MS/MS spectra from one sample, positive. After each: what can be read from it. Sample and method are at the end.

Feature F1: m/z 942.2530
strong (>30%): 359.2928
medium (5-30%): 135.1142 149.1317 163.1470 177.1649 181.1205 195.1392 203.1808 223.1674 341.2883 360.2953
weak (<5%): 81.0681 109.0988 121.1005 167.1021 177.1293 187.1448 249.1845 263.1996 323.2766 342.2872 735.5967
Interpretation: By mass alone: 163.1470 C12H19+, 149.1317 C11H17+. Observed at 315 s.

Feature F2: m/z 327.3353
strong (>30%): 310.3097 [C20H40NO+ (NH3 lost)] 327.3349 [C20H43N2O+ (precursor)]
medium (5-30%): 84.0802 [C5H10N+] 109.0950 125.0940 [C8H13O+] 161.0611 310.2769 311.3149
weak (<5%): 81.0693 [C6H9+] 89.1039 135.9663 149.1291 190.1830 221.9079 234.9815 249.1345 256.2650 263.1235 291.2686 309.2977 311.2789 325.2840
Interpretation: Ion C20H43N2O+, likely [M+H]+ of C20H42N2O; structure open. Observed at 285 s.
Possible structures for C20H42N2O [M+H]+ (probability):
- N-(2-aminoethyl)octadecanamide, CCCCCCCCCCCCCCCCCC(=O)NCCN 0.18
- 4-amino-N-hexadecylbutanamide, CCCCCCCCCCCCCCCCNC(=O)CCCN 0.03
- not listed 0.79

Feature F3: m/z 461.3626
strong (>30%): 162.0211 165.0897 [C10H13O2+]
medium (5-30%): 95.0835 [C7H11+] 116.0168 119.0882 133.0997 [C10H13+] 149.0937 [C10H13O+] 149.1299 166.0952 177.0915 191.1109 205.1229 209.1181 321.2365 413.3360 [C28H45O2+ (CH4O2 lost)] 415.3503 [C28H47O2+ (CH2O2 lost)] 425.3388 [C29H45O2+ (2 H2O lost)] 441.3253 443.3510 [C29H47O3+ (H2O lost)] 444.3537 459.3091 459.3447
Interpretation: Ion formula probably C29H49O4+. Observed at 388 s.
Possible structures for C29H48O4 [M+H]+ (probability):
- 13'-carboxy-alpha-tocopherol, Cc1c(C)c2c(c(C)c1O)CCC(C)(CCCC(C)CCCC(C)CCCC(C)C(=O)O)O2 0.39
- not listed 0.61

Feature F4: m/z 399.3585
strong (>30%): 296.2949 [C19H38NO+ (C4H9NO2 lost)]
medium (5-30%): 297.3000 399.3604
Interpretation: [M+H]+ of C23H46N2O3; probably pendecamaine, CCCCCCCCCCCCCCCC(=O)NCCC[N+](C)(C)CC(=O)[O-] or a near isomer. Observed at 288 s.
Possible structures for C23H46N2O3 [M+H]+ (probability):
- pendecamaine, CCCCCCCCCCCCCCCC(=O)NCCC[N+](C)(C)CC(=O)[O-] 0.80
- not listed 0.20

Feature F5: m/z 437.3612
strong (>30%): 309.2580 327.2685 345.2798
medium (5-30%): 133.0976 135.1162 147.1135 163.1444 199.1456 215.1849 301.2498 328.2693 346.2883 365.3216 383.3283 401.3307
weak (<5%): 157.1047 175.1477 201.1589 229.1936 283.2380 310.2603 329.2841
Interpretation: Ion formula probably C27H49O4+. This scan alone may not settle the call. Some main peaks are unassigned, so the spectrum may be mixed. Observed at 270 s.

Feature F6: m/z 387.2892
strong (>30%): 191.1068 [C12H15O2+ (C13H24O lost)]
medium (5-30%): 82.0704 83.0103 83.0843 [C6H11+] 103.0362 135.0800 [C9H11O+] 139.1484 [C10H19+] 147.0893 151.0740 [C9H11O2+] 161.0604 162.0804 163.1124 176.9845 192.1136 212.9739 217.1470 220.0317 283.1117 339.0304 340.3170 367.3137 387.2896 [C25H39O3+ (precursor)]
Interpretation: Ion formula probably C25H39O3+. Observed at 358 s.

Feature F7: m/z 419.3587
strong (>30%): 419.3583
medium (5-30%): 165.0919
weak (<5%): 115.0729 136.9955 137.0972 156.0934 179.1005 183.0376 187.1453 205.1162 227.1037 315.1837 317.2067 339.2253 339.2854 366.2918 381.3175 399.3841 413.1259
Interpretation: Composition C24H48N2NaO2+; not identified further. Another ion of the same compound would help confirm this. Observed at 380 s.

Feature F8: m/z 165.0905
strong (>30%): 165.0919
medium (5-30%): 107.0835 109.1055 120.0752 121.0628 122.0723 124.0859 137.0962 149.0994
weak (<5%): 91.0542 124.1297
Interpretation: Losses from the precursor: CO to 137.0962. By mass alone: 137.0962 C9H13O+, 91.0542 C7H7+. Often a marker: 91.0542 (benzyl or tropylium); isomers are possible. Observed at 451 s.

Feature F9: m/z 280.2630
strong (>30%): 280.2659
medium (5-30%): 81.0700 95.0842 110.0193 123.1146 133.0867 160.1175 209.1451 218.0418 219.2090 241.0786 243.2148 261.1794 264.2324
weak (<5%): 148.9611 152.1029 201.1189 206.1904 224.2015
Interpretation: Ranked ion formulas (unconfirmed): C18H34NO+ 0.50. By mass alone: 81.0700 C6H9+. Observed at 284 s.

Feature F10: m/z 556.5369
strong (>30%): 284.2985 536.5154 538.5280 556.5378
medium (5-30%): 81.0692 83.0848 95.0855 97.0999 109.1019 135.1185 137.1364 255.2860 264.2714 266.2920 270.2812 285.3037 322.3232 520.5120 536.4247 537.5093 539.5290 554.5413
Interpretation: By mass alone: 97.0999 C7H13+, 95.0855 C7H11+, 83.0848 C6H11+, 81.0692 C6H9+. Observed at 542 s.

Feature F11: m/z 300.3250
strong (>30%): 282.3145 [C19H40N+ (H2O lost)]
medium (5-30%): 95.0679 97.0987 105.0732 117.0687 150.9577 163.1353 241.1867 256.0682 283.3172
Interpretation: Ion C19H42NO+, likely [M+H]+ of C19H41NO; structure open. Observed at 317 s.
Possible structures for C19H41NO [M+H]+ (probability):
- 18-(methylamino)octadecan-7-ol, CCCCCCC(O)CCCCCCCCCCCNC 0.11
- 2-(methylamino)octadecan-3-ol, CCCCCCCCCCCCCCCC(O)C(C)NC 0.04
- not listed 0.85

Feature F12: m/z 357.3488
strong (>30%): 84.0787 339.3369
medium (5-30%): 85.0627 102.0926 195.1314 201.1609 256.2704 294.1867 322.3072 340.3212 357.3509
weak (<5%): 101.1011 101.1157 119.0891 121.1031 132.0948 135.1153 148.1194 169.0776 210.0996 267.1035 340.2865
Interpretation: Losses from the precursor: NH3 to 340.3212, H2O to 339.3369. Observed at 273 s.

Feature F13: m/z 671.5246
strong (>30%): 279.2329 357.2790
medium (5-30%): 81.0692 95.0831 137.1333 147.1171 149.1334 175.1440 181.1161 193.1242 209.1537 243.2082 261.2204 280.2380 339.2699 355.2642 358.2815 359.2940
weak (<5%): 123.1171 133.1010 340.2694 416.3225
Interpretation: Ion formula probably C42H71O6+. Observed at 473 s.

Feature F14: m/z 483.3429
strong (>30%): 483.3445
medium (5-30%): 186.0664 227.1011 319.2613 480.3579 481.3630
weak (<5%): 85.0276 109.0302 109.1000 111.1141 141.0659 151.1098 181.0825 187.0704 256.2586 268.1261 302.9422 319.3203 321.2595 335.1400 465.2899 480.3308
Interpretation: Ion formula probably C29H48NaO4+. Another ion of the same compound would help confirm this. Observed at 427 s.

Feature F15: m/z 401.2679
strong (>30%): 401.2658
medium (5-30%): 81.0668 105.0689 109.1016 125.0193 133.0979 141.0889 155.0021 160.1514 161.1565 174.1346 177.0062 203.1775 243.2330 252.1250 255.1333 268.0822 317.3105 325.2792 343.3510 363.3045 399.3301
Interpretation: Ion formula probably C23H38NaO4+. This scan alone may not settle the call. Observed at 381 s.

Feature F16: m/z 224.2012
strong (>30%): 224.1995 [C14H26NO+ (precursor)]
medium (5-30%): 81.0319 [C5H5O+ (C9H21N lost)] 83.0839 [C6H11+ (C8H15NO lost)] 95.0485 [C6H7O+ (C8H19N lost)] 97.0637 [C6H9O+ (C8H17N lost)] 112.0465 154.1164 160.9461 168.1229 168.1420
Interpretation: Ion formula probably C14H26NO+. Observed at 272 s.

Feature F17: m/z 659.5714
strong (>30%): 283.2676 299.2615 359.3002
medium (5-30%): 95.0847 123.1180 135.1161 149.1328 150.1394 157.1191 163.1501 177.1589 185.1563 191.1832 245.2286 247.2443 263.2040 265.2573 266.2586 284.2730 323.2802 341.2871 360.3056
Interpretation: By mass alone: 149.1328 C11H17+, 135.1161 C10H15+, 95.0847 C7H11+. Observed at 566 s.

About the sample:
Organism or sample type: Homo sapiens
Instrument: maXis
Study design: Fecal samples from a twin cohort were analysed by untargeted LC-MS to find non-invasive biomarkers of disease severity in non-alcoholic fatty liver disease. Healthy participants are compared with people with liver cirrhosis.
Run details: material: feces; clinical group: healthy; extract: methanol-water (1:1); method: reverse phase C18, ESI positive, maXis II
Data set: twin study
